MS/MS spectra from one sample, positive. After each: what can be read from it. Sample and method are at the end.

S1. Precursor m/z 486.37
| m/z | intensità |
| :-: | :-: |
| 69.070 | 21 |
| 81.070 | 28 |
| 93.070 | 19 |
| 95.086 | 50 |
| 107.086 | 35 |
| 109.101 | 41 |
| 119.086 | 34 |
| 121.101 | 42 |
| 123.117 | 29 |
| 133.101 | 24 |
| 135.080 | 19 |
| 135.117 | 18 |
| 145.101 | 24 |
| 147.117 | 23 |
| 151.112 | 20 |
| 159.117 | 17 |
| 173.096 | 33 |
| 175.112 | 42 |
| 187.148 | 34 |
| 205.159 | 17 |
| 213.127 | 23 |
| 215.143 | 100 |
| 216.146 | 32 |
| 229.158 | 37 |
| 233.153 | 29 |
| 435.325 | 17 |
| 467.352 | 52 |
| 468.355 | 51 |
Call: Small ions: 135.080 C9H11O+, 123.117 C9H15+, 119.086 C9H11+, 109.101 C8H13+, 107.086 C8H11+, 95.086 C7H11+, 81.070 C6H9+, 69.070 C5H9+. No formula scored well. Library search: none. It comes off at 8.6 min.

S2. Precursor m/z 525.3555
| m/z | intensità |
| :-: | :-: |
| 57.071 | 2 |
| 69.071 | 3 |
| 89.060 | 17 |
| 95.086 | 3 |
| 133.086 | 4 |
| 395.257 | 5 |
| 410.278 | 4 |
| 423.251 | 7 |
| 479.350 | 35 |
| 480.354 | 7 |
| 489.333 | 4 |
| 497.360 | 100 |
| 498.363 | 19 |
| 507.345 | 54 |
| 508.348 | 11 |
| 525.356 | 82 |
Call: Small ions: 89.060 C4H9O2+. Possible markers: 89.060 (polyethylene glycol unit). No formula scored well. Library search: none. It comes off at 8.6 min.

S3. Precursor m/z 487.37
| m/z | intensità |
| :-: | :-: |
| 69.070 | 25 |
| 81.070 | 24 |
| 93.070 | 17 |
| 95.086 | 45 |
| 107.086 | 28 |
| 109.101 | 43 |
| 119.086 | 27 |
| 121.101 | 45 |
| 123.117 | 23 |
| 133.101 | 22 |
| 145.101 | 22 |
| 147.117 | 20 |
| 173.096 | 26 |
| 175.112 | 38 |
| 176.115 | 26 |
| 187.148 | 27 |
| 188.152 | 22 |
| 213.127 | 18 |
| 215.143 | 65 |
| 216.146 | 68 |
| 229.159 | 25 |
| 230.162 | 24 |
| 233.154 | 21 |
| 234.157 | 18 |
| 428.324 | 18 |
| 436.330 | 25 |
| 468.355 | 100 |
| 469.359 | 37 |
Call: Small ions: 123.117 C9H15+, 119.086 C9H11+, 109.101 C8H13+, 107.086 C8H11+, 95.086 C7H11+, 93.070 C7H9+, 81.070 C6H9+, 69.070 C5H9+. No formula scored well. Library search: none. It comes off at 8.6 min.

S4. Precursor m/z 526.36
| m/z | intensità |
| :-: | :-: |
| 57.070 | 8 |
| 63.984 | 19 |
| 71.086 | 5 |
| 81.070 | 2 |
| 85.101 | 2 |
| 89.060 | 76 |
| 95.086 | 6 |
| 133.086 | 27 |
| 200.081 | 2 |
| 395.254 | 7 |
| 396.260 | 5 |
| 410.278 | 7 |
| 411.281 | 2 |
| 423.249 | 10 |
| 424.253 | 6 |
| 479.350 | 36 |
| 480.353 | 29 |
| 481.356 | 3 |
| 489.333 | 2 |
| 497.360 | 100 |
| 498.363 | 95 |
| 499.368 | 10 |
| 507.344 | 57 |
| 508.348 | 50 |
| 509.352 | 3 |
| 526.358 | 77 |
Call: Small ions: 95.086 C7H11+, 89.060 C4H9O2+, 71.086 C5H11+, 57.070 C4H9+. Possible markers: 89.060 (polyethylene glycol unit). No formula scored well. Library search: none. It comes off at 8.6 min.

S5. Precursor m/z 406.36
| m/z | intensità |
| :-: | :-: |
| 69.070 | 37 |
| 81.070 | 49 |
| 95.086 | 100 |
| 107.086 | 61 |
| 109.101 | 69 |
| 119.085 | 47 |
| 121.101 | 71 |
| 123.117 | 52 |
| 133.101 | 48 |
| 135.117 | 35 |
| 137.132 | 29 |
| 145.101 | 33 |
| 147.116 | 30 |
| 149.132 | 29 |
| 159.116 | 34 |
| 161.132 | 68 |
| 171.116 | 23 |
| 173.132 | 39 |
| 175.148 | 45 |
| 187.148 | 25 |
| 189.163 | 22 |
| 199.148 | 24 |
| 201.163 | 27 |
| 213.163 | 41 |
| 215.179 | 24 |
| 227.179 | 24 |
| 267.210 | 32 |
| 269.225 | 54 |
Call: Small ions: 173.132 C13H17+, 161.132 C12H17+, 123.117 C9H15+, 119.085 C9H11+, 109.101 C8H13+, 107.086 C8H11+, 95.086 C7H11+, 81.070 C6H9+. No formula scored well. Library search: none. It comes off at 8.6 min.

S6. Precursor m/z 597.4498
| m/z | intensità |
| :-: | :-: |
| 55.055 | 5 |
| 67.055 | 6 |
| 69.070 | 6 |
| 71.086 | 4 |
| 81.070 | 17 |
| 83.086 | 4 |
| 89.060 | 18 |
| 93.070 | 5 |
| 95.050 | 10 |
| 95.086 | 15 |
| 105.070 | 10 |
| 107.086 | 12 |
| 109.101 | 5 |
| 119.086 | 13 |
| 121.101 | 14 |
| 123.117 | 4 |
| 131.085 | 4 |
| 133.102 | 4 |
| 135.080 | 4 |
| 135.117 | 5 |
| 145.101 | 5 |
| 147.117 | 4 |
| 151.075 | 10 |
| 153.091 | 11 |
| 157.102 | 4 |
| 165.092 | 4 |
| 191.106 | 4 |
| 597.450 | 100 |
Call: Small ions: 153.091 C9H13O2+, 119.086 C9H11+, 107.086 C8H11+, 105.070 C8H9+, 95.086 C7H11+, 95.050 C6H7O+, 89.060 C4H9O2+, 81.070 C6H9+. Possible markers: 89.060 (polyethylene glycol unit). No formula scored well. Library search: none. It comes off at 8.6 min.

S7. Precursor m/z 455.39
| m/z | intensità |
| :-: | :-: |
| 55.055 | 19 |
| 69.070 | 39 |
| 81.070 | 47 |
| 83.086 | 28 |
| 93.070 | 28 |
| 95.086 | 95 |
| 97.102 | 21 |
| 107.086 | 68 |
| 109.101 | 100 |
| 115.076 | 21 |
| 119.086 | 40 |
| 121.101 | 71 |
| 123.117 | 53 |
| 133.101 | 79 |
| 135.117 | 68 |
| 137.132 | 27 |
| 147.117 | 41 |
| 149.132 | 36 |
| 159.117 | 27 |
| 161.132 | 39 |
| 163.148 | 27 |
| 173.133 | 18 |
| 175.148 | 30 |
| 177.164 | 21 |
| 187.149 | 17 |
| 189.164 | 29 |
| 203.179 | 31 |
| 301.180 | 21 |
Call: Small ions: 161.132 C12H17+, 123.117 C9H15+, 119.086 C9H11+, 109.101 C8H13+, 107.086 C8H11+, 95.086 C7H11+, 81.070 C6H9+, 69.070 C5H9+. No formula scored well. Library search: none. It comes off at 8.7 min.

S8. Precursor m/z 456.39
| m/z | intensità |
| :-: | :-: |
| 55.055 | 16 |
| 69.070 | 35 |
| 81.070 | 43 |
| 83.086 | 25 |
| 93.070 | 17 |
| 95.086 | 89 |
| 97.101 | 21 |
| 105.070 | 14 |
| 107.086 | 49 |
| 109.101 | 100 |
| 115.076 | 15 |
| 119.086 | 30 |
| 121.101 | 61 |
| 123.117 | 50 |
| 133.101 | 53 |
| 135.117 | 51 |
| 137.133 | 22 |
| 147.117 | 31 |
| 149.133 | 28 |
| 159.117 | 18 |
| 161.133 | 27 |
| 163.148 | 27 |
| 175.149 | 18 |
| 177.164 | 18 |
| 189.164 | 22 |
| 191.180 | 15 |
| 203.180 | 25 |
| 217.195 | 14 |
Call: Tentative composition C31H51O2+. What was isolated is the M+1 isotope of that ion. (p = 0.76). It comes off at 8.7 min.

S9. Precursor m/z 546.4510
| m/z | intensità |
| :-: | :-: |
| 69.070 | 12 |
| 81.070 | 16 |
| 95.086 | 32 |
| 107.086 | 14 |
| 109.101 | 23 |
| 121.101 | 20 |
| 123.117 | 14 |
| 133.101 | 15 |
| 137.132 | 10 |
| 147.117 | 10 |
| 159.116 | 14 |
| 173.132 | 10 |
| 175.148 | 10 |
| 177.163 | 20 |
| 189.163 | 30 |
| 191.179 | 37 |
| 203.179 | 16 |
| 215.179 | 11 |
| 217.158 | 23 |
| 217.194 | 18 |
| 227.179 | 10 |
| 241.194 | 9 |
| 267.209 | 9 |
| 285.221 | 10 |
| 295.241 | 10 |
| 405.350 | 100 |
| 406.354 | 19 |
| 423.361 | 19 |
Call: Small ions: 137.132 C10H17+, 123.117 C9H15+, 109.101 C8H13+, 107.086 C8H11+, 95.086 C7H11+, 81.070 C6H9+, 69.070 C5H9+. No formula scored well. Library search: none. It comes off at 8.7 min.

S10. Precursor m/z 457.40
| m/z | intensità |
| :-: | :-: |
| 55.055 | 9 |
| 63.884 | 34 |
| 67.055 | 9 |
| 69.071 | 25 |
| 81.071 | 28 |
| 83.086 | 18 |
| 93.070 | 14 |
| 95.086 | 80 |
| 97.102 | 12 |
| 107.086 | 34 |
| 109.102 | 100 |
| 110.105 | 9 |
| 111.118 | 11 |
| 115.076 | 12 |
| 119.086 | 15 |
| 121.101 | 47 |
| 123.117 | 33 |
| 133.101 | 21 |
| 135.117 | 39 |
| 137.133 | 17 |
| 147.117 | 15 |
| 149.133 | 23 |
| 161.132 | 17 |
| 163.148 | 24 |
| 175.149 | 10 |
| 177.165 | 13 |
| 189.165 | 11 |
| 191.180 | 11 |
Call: Small ions: 163.148 C12H19+, 149.133 C11H17+, 123.117 C9H15+, 109.102 C8H13+, 107.086 C8H11+, 95.086 C7H11+, 83.086 C6H11+, 81.071 C6H9+. No formula scored well. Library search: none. It comes off at 8.7 min.

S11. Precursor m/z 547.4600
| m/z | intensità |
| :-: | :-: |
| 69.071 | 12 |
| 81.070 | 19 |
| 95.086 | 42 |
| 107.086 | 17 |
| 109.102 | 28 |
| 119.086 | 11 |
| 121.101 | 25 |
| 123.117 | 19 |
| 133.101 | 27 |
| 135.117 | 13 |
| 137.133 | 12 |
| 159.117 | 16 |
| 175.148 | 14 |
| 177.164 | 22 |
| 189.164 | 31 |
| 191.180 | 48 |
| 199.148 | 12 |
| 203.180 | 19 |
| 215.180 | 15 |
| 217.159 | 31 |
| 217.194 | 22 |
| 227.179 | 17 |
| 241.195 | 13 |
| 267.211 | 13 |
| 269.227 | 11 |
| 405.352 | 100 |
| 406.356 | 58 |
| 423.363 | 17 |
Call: Small ions: 137.133 C10H17+, 123.117 C9H15+, 119.086 C9H11+, 109.102 C8H13+, 107.086 C8H11+, 95.086 C7H11+, 81.070 C6H9+, 69.071 C5H9+. No formula scored well. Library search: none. It comes off at 8.7 min.

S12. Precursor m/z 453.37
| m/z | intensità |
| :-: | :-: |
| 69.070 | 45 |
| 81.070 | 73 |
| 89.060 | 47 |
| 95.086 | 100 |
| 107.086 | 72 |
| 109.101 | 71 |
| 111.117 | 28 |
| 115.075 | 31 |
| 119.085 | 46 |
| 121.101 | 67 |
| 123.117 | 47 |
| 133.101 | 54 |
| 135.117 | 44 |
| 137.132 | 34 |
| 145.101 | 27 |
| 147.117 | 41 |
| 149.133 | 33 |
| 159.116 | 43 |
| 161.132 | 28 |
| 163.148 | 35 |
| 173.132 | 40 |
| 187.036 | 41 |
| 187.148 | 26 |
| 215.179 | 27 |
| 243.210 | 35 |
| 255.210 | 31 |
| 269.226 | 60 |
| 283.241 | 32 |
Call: Small ions: 123.117 C9H15+, 119.085 C9H11+, 109.101 C8H13+, 107.086 C8H11+, 95.086 C7H11+, 89.060 C4H9O2+, 81.070 C6H9+, 69.070 C5H9+. Possible markers: 89.060 (polyethylene glycol unit). No formula scored well. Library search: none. It comes off at 8.7 min.

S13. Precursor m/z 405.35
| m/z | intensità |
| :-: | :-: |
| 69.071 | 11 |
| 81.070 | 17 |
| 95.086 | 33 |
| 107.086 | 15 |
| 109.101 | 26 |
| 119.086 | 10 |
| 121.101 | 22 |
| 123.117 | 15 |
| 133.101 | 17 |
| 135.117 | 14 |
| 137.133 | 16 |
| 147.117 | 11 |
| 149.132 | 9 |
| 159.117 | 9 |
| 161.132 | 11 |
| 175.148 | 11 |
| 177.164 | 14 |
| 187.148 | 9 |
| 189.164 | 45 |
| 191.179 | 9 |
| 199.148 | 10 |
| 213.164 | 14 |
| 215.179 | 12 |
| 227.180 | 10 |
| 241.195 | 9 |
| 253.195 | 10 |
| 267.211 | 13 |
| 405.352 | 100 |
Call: Small ions: 161.132 C12H17+, 137.133 C10H17+, 123.117 C9H15+, 109.101 C8H13+, 107.086 C8H11+, 95.086 C7H11+, 81.070 C6H9+, 69.071 C5H9+. No formula scored well. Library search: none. It comes off at 8.7 min.

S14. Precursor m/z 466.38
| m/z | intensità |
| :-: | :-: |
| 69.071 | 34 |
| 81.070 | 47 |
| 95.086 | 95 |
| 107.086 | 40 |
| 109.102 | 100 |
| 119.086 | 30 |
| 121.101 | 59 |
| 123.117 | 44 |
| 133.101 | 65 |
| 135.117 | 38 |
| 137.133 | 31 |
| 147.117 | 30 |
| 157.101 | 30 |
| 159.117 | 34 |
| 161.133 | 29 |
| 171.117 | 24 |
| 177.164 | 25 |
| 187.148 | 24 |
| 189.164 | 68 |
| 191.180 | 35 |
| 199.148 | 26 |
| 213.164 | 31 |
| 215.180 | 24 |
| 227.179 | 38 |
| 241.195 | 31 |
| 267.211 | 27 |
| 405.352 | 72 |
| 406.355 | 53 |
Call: Small ions: 137.133 C10H17+, 123.117 C9H15+, 119.086 C9H11+, 109.102 C8H13+, 107.086 C8H11+, 95.086 C7H11+, 81.070 C6H9+, 69.071 C5H9+. No formula scored well. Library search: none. It comes off at 8.7 min.

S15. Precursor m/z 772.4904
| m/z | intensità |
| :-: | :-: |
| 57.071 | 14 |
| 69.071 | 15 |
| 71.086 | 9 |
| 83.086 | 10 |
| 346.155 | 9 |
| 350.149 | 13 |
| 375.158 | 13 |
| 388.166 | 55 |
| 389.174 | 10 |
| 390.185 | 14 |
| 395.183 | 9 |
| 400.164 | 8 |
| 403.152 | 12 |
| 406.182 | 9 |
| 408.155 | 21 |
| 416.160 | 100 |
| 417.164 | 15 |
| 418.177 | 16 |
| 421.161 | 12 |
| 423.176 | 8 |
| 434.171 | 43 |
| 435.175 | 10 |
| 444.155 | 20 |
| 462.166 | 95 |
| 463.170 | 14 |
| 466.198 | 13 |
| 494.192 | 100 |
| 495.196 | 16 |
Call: Small ions: 83.086 C6H11+, 71.086 C5H11+, 69.071 C5H9+, 57.071 C4H9+. No formula scored well. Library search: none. It comes off at 8.7 min.

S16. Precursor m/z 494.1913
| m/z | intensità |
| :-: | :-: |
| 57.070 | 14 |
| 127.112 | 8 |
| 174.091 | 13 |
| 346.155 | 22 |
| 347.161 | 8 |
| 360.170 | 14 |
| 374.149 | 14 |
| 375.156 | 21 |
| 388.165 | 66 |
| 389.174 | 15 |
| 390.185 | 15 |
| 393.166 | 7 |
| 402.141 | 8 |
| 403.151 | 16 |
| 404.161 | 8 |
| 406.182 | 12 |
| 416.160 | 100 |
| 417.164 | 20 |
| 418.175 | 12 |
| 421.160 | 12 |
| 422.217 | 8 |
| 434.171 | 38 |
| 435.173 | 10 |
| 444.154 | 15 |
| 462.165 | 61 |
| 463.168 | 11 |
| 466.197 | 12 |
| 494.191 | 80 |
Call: Small ions: 127.112 C8H15O+, 57.070 C4H9+. No formula scored well. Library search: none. It comes off at 8.7 min.

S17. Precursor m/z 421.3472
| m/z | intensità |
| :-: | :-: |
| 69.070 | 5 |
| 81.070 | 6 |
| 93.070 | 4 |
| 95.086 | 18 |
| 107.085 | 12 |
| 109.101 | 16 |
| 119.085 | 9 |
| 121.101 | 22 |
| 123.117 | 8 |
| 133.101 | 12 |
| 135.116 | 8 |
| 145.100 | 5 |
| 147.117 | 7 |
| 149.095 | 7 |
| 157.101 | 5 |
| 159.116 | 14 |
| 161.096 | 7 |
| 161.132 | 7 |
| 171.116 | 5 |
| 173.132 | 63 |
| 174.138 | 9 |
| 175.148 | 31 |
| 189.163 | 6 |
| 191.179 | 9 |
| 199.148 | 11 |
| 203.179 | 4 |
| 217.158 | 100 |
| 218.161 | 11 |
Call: Small ions: 161.132 C12H17+, 123.117 C9H15+, 119.085 C9H11+, 109.101 C8H13+, 107.085 C8H11+, 95.086 C7H11+, 81.070 C6H9+, 69.070 C5H9+. No formula scored well. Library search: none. It comes off at 8.7 min.

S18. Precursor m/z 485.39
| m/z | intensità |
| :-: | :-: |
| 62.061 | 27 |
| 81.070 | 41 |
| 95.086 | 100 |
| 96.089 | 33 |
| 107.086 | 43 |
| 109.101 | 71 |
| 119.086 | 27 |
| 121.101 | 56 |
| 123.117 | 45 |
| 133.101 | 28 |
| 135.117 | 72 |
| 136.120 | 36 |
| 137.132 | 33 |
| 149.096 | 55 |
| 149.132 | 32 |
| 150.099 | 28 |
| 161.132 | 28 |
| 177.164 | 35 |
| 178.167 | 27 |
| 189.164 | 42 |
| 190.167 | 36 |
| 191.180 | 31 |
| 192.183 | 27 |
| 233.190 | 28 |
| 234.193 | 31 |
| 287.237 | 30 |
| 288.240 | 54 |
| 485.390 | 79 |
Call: Small ions: 149.132 C11H17+, 149.096 C10H13O+, 137.132 C10H17+, 123.117 C9H15+, 109.101 C8H13+, 107.086 C8H11+, 95.086 C7H11+, 81.070 C6H9+. No formula scored well. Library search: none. It comes off at 8.8 min.

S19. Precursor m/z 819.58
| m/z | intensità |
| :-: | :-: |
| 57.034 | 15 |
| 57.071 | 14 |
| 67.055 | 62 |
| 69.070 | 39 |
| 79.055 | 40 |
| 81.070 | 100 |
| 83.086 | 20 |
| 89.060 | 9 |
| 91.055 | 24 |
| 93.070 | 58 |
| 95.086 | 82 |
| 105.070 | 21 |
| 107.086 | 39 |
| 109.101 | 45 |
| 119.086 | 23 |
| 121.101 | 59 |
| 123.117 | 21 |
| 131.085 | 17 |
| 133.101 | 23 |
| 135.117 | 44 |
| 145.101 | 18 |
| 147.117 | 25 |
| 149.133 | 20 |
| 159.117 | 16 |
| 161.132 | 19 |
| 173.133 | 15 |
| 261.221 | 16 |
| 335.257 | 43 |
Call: Small ions: 109.101 C8H13+, 107.086 C8H11+, 95.086 C7H11+, 93.070 C7H9+, 81.070 C6H9+, 79.055 C6H7+, 69.070 C5H9+, 67.055 C5H7+. No formula scored well. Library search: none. It comes off at 8.8 min.

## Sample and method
Species: Euphorbiaceae
Acquired on: Q-Exactive Plus
Preparation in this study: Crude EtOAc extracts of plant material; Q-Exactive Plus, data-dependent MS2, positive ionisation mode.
Setting: New Caledonia
Material: plant crude extract
Method: Q-Exactive Plus, ddMS2, positive mode
Extract: ethyl acetate
Title: New Caledonian Euphorbiaceae part1
Keywords: euphorbiaceae, new-caledonia
Accession: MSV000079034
